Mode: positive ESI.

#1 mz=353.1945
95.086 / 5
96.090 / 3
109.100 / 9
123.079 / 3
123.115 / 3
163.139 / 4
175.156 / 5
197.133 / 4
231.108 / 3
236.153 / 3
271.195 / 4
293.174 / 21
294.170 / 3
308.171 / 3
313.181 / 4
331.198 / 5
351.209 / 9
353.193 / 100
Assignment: Precursor loses C2H4O2 to 293.174. Ion formula probably C17H30NaO6+. This scan alone may not settle the call. tR 328 s.

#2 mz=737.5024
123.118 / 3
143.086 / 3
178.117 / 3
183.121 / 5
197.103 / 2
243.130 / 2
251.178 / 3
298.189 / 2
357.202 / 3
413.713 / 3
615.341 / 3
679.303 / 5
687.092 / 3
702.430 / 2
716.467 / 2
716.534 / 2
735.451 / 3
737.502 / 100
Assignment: Ion formula probably C36H74NaO13+. Another ion of the same compound would help confirm this. tR 328 s.

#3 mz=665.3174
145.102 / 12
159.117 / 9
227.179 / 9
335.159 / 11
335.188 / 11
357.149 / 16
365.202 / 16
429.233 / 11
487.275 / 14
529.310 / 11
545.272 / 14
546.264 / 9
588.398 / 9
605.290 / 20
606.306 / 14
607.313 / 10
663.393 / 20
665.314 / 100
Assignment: Ion formula probably C32H50NaO13+. This scan alone may not settle the call. Estimated probability 0.76. tR 328 s.

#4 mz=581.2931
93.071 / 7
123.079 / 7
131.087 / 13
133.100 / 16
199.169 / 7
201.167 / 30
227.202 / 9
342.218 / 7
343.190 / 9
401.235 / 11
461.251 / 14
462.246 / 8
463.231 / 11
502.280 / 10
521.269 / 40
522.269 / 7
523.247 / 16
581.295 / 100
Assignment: Ion formula probably C30H45O11+. This scan alone may not settle the call. tR 328 s.

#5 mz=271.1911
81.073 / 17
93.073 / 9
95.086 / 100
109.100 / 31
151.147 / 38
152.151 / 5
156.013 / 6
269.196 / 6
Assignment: Ion formula probably C15H27O4+. This scan alone may not settle the call. Estimated probability 0.86. tR 329 s.
Candidates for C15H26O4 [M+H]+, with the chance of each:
CC(=O)OCCC1C(C)(C)CCCC1(C)OC(C)=O 0.12
methyl 2-acetyloxy-1-hexylcyclopentane-1-carboxylate, CCCCCCC1(C(=O)OC)CCCC1OC(C)=O 0.04
(1-acetyloxy-2-hexylcyclopentyl) acetate, CCCCCCC1CCCC1(OC(C)=O)OC(C)=O 0.03
not listed 0.81

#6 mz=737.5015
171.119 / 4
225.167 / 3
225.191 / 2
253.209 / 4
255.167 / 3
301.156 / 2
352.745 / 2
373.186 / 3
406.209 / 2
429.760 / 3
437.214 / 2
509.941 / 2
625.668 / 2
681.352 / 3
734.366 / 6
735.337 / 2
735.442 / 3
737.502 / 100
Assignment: Ion formula probably C36H74NaO13+. Another ion of the same compound would help confirm this. tR 329 s.

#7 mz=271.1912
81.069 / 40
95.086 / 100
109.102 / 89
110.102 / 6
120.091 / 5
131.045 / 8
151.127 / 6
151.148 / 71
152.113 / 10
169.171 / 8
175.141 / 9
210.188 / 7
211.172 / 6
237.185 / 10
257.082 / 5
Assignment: Ion C15H27O4+, likely [M+H]+ of C15H26O4; structure open. This scan alone may not settle the call. Estimated probability 0.79. tR 330 s.

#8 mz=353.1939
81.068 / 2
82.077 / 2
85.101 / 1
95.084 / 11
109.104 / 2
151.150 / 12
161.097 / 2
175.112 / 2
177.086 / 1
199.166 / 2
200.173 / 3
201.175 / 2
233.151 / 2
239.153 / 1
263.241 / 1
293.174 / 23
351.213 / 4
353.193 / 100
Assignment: Precursor loses C2H4O2 to 293.174. The ion is C17H30NaO6+. This scan alone may not settle the call. Estimated probability 0.92. tR 331 s.

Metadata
Organism or sample type: Homo sapiens
MS platform: maXis
Preparation in this study: Dry fecal swabs extracted in 90% ethanol, resuspended in 50% methanol; reverse-phase C18 LC, positive electrospray, qTOF (maXis).
Study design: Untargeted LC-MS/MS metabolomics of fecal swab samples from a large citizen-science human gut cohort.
Clinical group: unhealthy (not otherwise specified)
Extract: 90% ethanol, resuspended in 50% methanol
Material: feces
Data set: AmericanGut3K dataset
MassIVE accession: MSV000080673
